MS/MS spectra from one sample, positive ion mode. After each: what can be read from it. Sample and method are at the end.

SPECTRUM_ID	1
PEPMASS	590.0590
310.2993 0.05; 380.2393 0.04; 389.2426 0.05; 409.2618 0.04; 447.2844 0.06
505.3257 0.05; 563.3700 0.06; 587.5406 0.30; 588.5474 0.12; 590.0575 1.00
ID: Likely inorganic or metal-containing ion. A better scan would help confirm this. Estimated probability 0.68. RT 10.7 min.

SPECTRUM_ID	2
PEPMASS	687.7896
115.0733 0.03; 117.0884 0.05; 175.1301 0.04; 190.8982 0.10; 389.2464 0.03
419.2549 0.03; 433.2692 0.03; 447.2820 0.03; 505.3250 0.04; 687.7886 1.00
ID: No formula scored well. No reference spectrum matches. RT 10.8 min.

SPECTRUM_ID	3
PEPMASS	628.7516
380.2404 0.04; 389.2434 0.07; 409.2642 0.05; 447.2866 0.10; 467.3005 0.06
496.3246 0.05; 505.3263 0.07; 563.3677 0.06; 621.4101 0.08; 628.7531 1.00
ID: Likely inorganic or metal-containing ion. A better scan would help confirm this. Estimated probability 0.58. RT 11.1 min.

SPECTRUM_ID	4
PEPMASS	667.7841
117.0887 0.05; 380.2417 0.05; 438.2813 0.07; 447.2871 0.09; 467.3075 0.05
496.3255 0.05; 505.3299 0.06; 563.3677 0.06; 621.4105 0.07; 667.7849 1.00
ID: Likely inorganic or metal-containing ion. A better scan would help confirm this. Estimated probability 0.61. RT 11.7 min.

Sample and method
Species: Rattus norvegicus
Acquired on: impact
Preparation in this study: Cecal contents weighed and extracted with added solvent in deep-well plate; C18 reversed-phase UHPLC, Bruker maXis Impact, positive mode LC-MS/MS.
Sample: method: C18 reversed-phase UHPLC, positive mode, Bruker maXis Impact; material: cecal content
Keywords: GNPS, Metabolomics
